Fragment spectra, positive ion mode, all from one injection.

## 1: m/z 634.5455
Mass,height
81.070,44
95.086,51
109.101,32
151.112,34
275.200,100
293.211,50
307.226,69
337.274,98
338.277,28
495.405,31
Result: Small ions: 151.112 C10H15O+, 109.101 C8H13+, 95.086 C7H11+, 81.070 C6H9+. RT = 342 s

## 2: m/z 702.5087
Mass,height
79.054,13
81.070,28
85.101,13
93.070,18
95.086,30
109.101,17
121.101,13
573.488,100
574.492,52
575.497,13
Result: Ion formula probably C38H73NO8P+. Estimated probability 0.68. RT = 342 s.
Annotated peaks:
- 79.054 C6H7+
- 81.070 C6H9+
- 85.101 C6H13+
- 93.070 C7H9+
- 95.086 C7H11+
- 109.101 C8H13+
- 121.101 C9H13+
- 573.488 C37H65O4+
Candidates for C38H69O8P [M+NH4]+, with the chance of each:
- CCC=CCC=CCC=CCCCCCCCC(=O)OC(COC(=O)CCCCCCCCCCCCCCC)COP(=O)(O)OC (0.13)
- other (0.87)

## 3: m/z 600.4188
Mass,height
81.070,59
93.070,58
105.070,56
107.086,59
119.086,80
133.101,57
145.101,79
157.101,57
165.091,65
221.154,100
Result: Small ions: 157.101 C12H13+, 145.101 C11H13+, 133.101 C10H13+, 119.086 C9H11+, 107.086 C8H11+, 105.070 C8H9+, 93.070 C7H9+, 81.070 C6H9+. Formula candidates: C36H59NO4P+ 0.17. RT = 344 s

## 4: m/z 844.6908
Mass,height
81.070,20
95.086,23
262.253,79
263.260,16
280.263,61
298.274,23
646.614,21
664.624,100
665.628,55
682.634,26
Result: A weak lead: HexCer 42:1;O4, C48H93NO10, [M+H]+. Estimated probability 0.61. RT = 345 s.
Annotated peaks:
- 81.070 C6H9+
- 95.086 C7H11+
- 262.253 C18H32N+
- 280.263 C18H34NO+
- 298.274 C18H36NO2+
- 646.614 C42H80NO3+
- 664.624 C42H82NO4+
- 682.634 C42H84NO5+

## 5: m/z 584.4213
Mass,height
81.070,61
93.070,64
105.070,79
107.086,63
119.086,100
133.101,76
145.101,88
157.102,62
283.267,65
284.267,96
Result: Small ions: 157.102 C12H13+, 145.101 C11H13+, 133.101 C10H13+, 119.086 C9H11+, 107.086 C8H11+, 105.070 C8H9+, 93.070 C7H9+, 81.070 C6H9+. RT = 346 s

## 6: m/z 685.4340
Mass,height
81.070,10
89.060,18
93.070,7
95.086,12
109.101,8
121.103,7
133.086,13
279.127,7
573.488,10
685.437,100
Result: Ion formula probably C42H63NaO4P+. This ion alone may not settle the call. RT = 348 s

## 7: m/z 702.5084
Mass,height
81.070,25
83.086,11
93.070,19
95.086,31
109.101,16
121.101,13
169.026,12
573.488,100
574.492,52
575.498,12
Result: Ion formula probably C38H73NO8P+. Estimated probability 0.68. RT = 348 s.
Annotated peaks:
- 81.070 C6H9+
- 83.086 C6H11+
- 93.070 C7H9+
- 95.086 C7H11+
- 109.101 C8H13+
- 121.101 C9H13+
- 169.026 C4H10O5P+
- 573.488 C37H65O4+
Candidates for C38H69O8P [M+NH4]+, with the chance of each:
- CCC=CCC=CCC=CCCCCCCCC(=O)OC(COC(=O)CCCCCCCCCCCCCCC)COP(=O)(O)OC (0.13)
- other (0.87)

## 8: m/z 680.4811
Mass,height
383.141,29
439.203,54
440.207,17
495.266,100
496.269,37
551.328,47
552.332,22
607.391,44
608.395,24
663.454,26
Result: Likely Tris(2,4-di-tert-butylphenyl)phosphate, CC(C)(C)c1ccc(OP(=O)(Oc2ccc(C(C)(C)C)cc2C(C)(C)C)Oc2ccc(C(C)(C)C)cc2C(C)(C)C)c(C(C)(C)C)c1 (C42H63O4P, [M+NH4]+). Likely class: Organic phosphoric acids and derivatives. Estimated probability 0.86. RT = 351 s.
Annotated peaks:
- 383.141 C22H24O4P+
- 439.203 C26H32O4P+
- 495.266 C30H40O4P+
- 551.328 C34H48O4P+
- 607.391 C38H56O4P+
- 663.454 C42H64O4P+
Candidates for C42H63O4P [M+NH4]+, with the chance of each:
- Tris(2,4-di-tert-butylphenyl)phosphate, CC(C)(C)c1ccc(OP(=O)(Oc2ccc(C(C)(C)C)cc2C(C)(C)C)Oc2ccc(C(C)(C)C)cc2C(C)(C)C)c(C(C)(C)C)c1 (0.86)
- other (0.14)

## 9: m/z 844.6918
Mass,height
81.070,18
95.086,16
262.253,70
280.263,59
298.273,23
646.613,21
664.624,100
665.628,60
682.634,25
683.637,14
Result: A weak lead: HexCer 42:1;O4, C48H93NO10, [M+H]+. Estimated probability 0.61. RT = 352 s.
Annotated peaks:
- 81.070 C6H9+
- 95.086 C7H11+
- 262.253 C18H32N+
- 280.263 C18H34NO+
- 298.273 C18H36NO2+
- 646.613 C42H80NO3+
- 664.624 C42H82NO4+
- 682.634 C42H84NO5+
- 683.637 C46H83O3+

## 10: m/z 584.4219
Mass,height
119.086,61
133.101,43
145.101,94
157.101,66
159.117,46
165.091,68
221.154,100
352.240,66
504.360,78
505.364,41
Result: Small ions: 159.117 C12H15+, 157.101 C12H13+, 145.101 C11H13+, 133.101 C10H13+, 119.086 C9H11+. Formula candidates: C38H54N3O2+ 0.11. RT = 352 s

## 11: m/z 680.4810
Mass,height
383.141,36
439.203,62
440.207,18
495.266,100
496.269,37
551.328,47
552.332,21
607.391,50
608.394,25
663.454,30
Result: Likely Tris(2,4-di-tert-butylphenyl)phosphate, CC(C)(C)c1ccc(OP(=O)(Oc2ccc(C(C)(C)C)cc2C(C)(C)C)Oc2ccc(C(C)(C)C)cc2C(C)(C)C)c(C(C)(C)C)c1 (C42H63O4P, [M+NH4]+). Likely class: Organic phosphoric acids and derivatives. Estimated probability 0.86. RT = 357 s.
Annotated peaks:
- 383.141 C22H24O4P+
- 439.203 C26H32O4P+
- 495.266 C30H40O4P+
- 551.328 C34H48O4P+
- 607.391 C38H56O4P+
- 663.454 C42H64O4P+
Candidates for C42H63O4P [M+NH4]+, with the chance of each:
- Tris(2,4-di-tert-butylphenyl)phosphate, CC(C)(C)c1ccc(OP(=O)(Oc2ccc(C(C)(C)C)cc2C(C)(C)C)Oc2ccc(C(C)(C)C)cc2C(C)(C)C)c(C(C)(C)C)c1 (0.86)
- other (0.14)

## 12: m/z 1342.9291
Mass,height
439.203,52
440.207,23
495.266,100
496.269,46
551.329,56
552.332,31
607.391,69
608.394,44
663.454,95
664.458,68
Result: Ion formula probably C84H130NO8P2+. This ion alone may not settle the call. Much of the strong signal is not assigned to this ion. RT = 358 s

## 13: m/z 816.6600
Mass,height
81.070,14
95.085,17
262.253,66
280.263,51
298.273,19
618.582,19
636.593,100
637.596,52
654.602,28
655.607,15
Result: Likely formula C46H89NO10 ([M+H]+, ion C46H90NO10+). Estimated probability 0.85. RT = 358 s.
Annotated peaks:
- 81.070 C6H9+
- 95.085 C7H11+
- 262.253 C18H32N+
- 280.263 C18H34NO+
- 298.273 C18H36NO2+
- 618.582 C40H76NO3+
- 636.593 C40H78NO4+
- 654.602 C40H80NO5+

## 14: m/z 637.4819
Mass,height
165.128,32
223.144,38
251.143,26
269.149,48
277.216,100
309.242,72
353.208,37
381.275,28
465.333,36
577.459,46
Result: Neutral losses: C2H4O2 to 577.459. Small ions: 165.128 C11H17O+. RT = 359 s

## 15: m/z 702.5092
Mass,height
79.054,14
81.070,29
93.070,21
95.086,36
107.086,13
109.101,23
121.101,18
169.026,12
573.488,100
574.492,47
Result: Ion formula probably C38H73NO8P+. Estimated probability 0.68. RT = 360 s.
Annotated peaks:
- 79.054 C6H7+
- 81.070 C6H9+
- 93.070 C7H9+
- 95.086 C7H11+
- 107.086 C8H11+
- 109.101 C8H13+
- 121.101 C9H13+
- 169.026 C4H10O5P+
- 573.488 C37H65O4+
Candidates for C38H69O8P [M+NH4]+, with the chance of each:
- CCC=CCC=CCC=CCCCCCCCC(=O)OC(COC(=O)CCCCCCCCCCCCCCC)COP(=O)(O)OC (0.13)
- other (0.87)

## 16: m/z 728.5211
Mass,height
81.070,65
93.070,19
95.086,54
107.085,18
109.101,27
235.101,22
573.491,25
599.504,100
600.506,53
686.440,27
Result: Ion formula probably C40H75NO8P+. Estimated probability 0.85. RT = 360 s.
Annotated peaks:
- 81.070 C6H9+
- 93.070 C7H9+
- 95.086 C7H11+
- 107.085 C8H11+
- 109.101 C8H13+
- 235.101 C16H13NO+•
- 573.491 C37H65O4+
- 599.504 C39H67O4+

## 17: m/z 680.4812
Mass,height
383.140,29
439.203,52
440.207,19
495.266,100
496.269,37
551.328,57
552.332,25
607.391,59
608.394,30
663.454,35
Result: Likely Tris(2,4-di-tert-butylphenyl)phosphate, CC(C)(C)c1ccc(OP(=O)(Oc2ccc(C(C)(C)C)cc2C(C)(C)C)Oc2ccc(C(C)(C)C)cc2C(C)(C)C)c(C(C)(C)C)c1 (C42H63O4P, [M+NH4]+). Likely class: Organic phosphoric acids and derivatives. Estimated probability 0.83. RT = 363 s.
Annotated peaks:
- 383.140 C22H24O4P+
- 439.203 C26H32O4P+
- 495.266 C30H40O4P+
- 551.328 C34H48O4P+
- 607.391 C38H56O4P+
- 663.454 C42H64O4P+
Candidates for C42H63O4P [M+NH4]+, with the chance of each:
- Tris(2,4-di-tert-butylphenyl)phosphate, CC(C)(C)c1ccc(OP(=O)(Oc2ccc(C(C)(C)C)cc2C(C)(C)C)Oc2ccc(C(C)(C)C)cc2C(C)(C)C)c(C(C)(C)C)c1 (0.83)
- other (0.17)

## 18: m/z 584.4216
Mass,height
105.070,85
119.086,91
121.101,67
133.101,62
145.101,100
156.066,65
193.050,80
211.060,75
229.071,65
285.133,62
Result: Small ions: 145.101 C11H13+, 133.101 C10H13+, 121.101 C9H13+, 119.086 C9H11+, 105.070 C8H9+. RT = 364 s

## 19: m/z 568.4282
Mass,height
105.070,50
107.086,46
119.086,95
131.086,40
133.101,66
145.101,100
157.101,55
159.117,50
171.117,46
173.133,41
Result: Small ions: 173.133 C13H17+, 171.117 C13H15+, 159.117 C12H15+, 157.101 C12H13+, 145.101 C11H13+, 133.101 C10H13+, 131.086 C10H11+, 119.086 C9H11+, 107.086 C8H11+, 105.070 C8H9+. Formula candidates: C36H59NO2P+ 0.13. RT = 364 s

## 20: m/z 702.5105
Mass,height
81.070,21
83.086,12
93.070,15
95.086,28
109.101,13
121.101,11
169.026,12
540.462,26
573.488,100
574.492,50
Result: Ion formula probably C38H73NO8P+. Estimated probability 0.68. RT = 366 s.
Annotated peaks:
- 81.070 C6H9+
- 83.086 C6H11+
- 93.070 C7H9+
- 95.086 C7H11+
- 109.101 C8H13+
- 121.101 C9H13+
- 169.026 C4H10O5P+
- 540.462 C32H62NO5+
- 573.488 C37H65O4+

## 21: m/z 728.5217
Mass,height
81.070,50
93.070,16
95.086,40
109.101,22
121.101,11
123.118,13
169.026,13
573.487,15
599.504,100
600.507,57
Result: Likely CCCCCC=CCC=CCCCCCCCC(=O)OCC(COP(=O)(O)OC)OC(=O)CCCCCCCC=CCC=CCCCCC or a close isomer (C40H71O8P, [M+NH4]+). Estimated probability 0.71. RT = 366 s.
Annotated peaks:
- 81.070 C6H9+
- 93.070 C7H9+
- 95.086 C7H11+
- 109.101 C8H13+
- 121.101 C9H13+
- 169.026 C4H10O5P+
- 573.487 C37H65O4+
- 599.504 C39H67O4+
Candidates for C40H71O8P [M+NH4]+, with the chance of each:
- CCCCCC=CCC=CCCCCCCCC(=O)OCC(COP(=O)(O)OC)OC(=O)CCCCCCCC=CCC=CCCCCC (0.71)
- CCC=CCC=CCC=CCCCCCCCCCC(=O)OC(COC(=O)CCCCCCCC=CCCCCCC)COP(=O)(O)OC (0.03)
- other (0.26)

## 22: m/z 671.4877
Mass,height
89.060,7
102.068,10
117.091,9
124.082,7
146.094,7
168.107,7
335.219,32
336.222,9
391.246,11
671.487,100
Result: Ion formula probably C39H68NaO7+. RT = 367 s.
Annotated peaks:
- 117.091 C6H13O2+
- 335.219 C18H32NaO4+
- 391.246 C21H36NaO5+
- 671.487 precursor

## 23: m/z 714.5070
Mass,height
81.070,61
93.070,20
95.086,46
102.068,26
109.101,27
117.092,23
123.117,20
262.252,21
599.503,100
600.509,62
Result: Ion formula probably C39H73NO8P+. Estimated probability 0.83. RT = 367 s.
Annotated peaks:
- 81.070 C6H9+
- 93.070 C7H9+
- 95.086 C7H11+
- 109.101 C8H13+
- 123.117 C9H15+
- 262.252 C18H32N+
- 600.509 C35H71NO4P+

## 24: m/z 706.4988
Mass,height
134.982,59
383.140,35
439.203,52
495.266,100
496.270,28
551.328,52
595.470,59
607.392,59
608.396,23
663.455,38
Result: No confident match or formula. RT = 368 s

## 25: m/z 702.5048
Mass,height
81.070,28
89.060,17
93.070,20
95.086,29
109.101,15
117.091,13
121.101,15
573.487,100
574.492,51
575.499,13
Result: Ion formula probably C38H73NO8P+. Likely class: Glycerophospholipids. This scan alone may not settle the call. Estimated probability 0.88. RT = 372 s.
Annotated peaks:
- 81.070 C6H9+
- 93.070 C7H9+
- 95.086 C7H11+
- 109.101 C8H13+
- 117.091 C6H13O2+
- 121.101 C9H13+
- 573.487 C37H65O4+

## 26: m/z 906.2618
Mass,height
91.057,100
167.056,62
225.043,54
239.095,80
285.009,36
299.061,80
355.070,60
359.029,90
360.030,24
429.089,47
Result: Likely siloxane background ion. Estimated probability 0.95. RT = 380 s

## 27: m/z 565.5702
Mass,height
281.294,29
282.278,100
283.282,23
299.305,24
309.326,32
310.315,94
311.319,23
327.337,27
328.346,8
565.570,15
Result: Likely N-[2-(hexadecanoylamino)ethyl]octadecanamide, CCCCCCCCCCCCCCCCCC(=O)NCCNC(=O)CCCCCCCCCCCCCCC or a close isomer (C36H72N2O2, [M+H]+). Likely class: Fatty Acyls. Estimated probability 0.73. RT = 384 s.
Annotated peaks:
- 281.294 C18H37N2+
- 282.278 C18H36NO+
- 299.305 C18H39N2O+
- 309.326 C20H41N2+
- 327.337 C20H43N2O+
- 565.570 precursor
Candidates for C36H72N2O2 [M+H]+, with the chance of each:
- N-[2-(hexadecanoylamino)ethyl]octadecanamide, CCCCCCCCCCCCCCCCCC(=O)NCCNC(=O)CCCCCCCCCCCCCCC (0.73)
- other (0.27)

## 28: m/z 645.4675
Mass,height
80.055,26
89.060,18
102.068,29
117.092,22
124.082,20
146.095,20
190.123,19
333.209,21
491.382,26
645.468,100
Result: Small ions: 89.060 C4H9O2+. Commonly read as 89.060 (polyethylene glycol unit), though other structures fit. RT = 385 s

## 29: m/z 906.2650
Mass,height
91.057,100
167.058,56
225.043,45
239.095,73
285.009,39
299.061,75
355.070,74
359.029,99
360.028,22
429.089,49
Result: Likely siloxane background ion. Estimated probability 0.95. RT = 388 s

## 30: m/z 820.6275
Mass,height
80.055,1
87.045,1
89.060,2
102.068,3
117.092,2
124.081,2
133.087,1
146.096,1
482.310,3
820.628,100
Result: Small ions: 146.096 C10H12N+, 89.060 C4H9O2+, 87.045 C4H7O2+. Commonly read as 89.060 (polyethylene glycol unit), though other structures fit. RT = 389 s

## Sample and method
Organism: Zea mays with Bacillus subtilis
MS platform: Q-Exactive
Preparation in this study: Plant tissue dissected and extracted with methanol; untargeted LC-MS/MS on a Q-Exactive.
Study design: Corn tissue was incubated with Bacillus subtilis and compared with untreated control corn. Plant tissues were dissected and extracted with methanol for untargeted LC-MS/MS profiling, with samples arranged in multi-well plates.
Extract: methanol
Treatment: Bacillus subtilis inoculation
Material: corn plant tissue
Title: Corn-Bacillus Interaction V
Repository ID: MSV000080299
